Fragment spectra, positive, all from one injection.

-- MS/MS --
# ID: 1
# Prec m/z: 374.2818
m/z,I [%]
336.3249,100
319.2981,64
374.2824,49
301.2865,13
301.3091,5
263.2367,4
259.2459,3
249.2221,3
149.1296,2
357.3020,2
Tentative composition C22H41KNO+. Another ion of the same compound would help confirm this. Retention 233 s.

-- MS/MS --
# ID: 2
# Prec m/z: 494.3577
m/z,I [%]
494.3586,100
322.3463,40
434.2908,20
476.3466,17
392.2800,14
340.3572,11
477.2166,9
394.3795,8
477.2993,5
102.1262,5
A weak lead: LPE O-20:1, C25H52NO6P, [M+H]+. This scan alone may not settle the call. Retention 234 s.
Annotated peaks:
322.3463: C22H44N+
340.3572: C22H46NO+
476.3466: C25H51NO5P+ (loss of H2O)
494.3586: precursor

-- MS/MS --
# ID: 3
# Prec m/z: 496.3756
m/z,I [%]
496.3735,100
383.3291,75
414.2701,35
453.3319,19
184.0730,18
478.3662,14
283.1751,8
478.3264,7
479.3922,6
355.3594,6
The ion is C25H55NO6P+. This scan alone may not settle the call. Retention 236 s.
Annotated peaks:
184.0730: C5H15NO4P+
453.3319: C23H50O6P+ (loss of C2H5N)
478.3662: C25H53NO5P+ (loss of H2O)
496.3735: precursor

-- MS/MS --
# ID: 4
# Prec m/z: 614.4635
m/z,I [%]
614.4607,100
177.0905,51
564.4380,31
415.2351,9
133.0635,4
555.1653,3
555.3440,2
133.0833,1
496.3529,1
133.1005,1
Candidate ion formulas, none certain: C34H64NO8+, score 0.42. Retention 237 s.

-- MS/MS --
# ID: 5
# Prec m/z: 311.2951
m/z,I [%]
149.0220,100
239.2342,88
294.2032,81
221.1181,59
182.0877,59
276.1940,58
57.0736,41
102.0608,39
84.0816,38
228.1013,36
Low-mass fragments fit 84.0816 C5H10N+. Often a marker: 84.0816 (lysine or pipecolate immonium); isomers are possible. Retention 239 s.

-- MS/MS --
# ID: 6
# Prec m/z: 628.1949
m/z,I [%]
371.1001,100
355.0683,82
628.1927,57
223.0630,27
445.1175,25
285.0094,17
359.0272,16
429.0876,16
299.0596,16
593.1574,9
Likely siloxane background ion. Retention 240 s.

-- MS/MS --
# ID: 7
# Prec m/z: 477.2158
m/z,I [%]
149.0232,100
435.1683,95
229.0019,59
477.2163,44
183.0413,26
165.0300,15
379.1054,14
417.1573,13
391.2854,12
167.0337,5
Tentative composition C22H39O7P2+. Retention 242 s.
Annotated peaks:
149.0232: C8H5O3+
165.0300: C5H10O4P+
229.0019: C5H11O6P2+
379.1054: C15H25O7P2+ (loss of C7H14)
417.1573: C19H31O6P2+ (loss of C3H8O)
435.1683: C19H33O7P2+ (loss of C3H6)
477.2163: precursor

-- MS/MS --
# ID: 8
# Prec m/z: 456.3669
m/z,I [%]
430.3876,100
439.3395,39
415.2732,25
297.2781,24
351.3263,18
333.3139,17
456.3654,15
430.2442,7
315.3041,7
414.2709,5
Tentative composition C26H50NO5+. This scan alone may not settle the call. Much of the strong signal is not assigned to this ion. Retention 244 s.

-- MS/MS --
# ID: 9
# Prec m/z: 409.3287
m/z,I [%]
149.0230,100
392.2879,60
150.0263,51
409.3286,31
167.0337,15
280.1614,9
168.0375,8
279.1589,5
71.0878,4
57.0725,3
Tentative composition C23H46NaO4+. Another ion of the same compound would help confirm this. Retention 246 s.

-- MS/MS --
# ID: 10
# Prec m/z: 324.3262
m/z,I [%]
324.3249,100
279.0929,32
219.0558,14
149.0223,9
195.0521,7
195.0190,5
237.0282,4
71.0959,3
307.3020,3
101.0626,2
Not annotated. Retention 248 s.

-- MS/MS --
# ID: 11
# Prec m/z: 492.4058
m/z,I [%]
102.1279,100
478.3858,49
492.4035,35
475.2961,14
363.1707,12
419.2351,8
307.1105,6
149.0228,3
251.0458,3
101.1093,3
Tentative composition C30H54NO4+. Retention 249 s.
Annotated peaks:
102.1279: C6H16N+
478.3858: C29H52NO4+ (loss of CH2)
492.4035: precursor

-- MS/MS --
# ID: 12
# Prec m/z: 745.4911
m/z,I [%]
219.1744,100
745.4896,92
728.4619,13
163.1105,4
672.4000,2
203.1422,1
Tentatively CC(C)(C)c1cc(Cn2c(=O)n(Cc3cc(C(C)(C)C)c(O)c(C(C)(C)C)c3)c(=O)n(Cc3cc(C(C)(C)C)c(O)c(C(C)(C)C)c3)c2=O)ccc1O (C44H61N3O6, [M+NH4]+). Likely class: Benzene and substituted derivatives. Retention 255 s.
Chance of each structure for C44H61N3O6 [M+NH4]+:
67% CC(C)(C)c1cc(Cn2c(=O)n(Cc3cc(C(C)(C)C)c(O)c(C(C)(C)C)c3)c(=O)n(Cc3cc(C(C)(C)C)c(O)c(C(C)(C)C)c3)c2=O)ccc1O
33% none of these
Annotated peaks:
219.1744: C15H23O+
728.4619: C44H62N3O6+ (loss of NH3)
745.4896: precursor

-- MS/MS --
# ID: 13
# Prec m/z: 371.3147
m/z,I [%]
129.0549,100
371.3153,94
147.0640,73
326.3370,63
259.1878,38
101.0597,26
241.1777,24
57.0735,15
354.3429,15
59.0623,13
The ion is C22H43O4+. This scan alone may not settle the call. Retention 256 s.

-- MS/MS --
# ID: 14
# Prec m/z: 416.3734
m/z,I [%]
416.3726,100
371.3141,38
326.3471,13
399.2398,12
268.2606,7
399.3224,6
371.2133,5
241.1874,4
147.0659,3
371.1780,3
Tentative composition C24H50NO4+. Retention 256 s.

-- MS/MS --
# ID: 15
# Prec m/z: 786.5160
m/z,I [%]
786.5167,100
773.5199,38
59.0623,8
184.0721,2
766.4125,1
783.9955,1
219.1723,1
Tentative composition C46H68N5O6+. Another ion of the same compound would help confirm this. Retention 258 s.

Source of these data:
Source: Mus musculus
Study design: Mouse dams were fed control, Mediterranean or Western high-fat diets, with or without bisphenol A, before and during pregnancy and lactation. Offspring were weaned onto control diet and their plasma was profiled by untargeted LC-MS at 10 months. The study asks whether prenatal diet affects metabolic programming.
Time: 10 months
Treatment: maternal Mediterranean diet plus BPA
Material: plasma
Dataset: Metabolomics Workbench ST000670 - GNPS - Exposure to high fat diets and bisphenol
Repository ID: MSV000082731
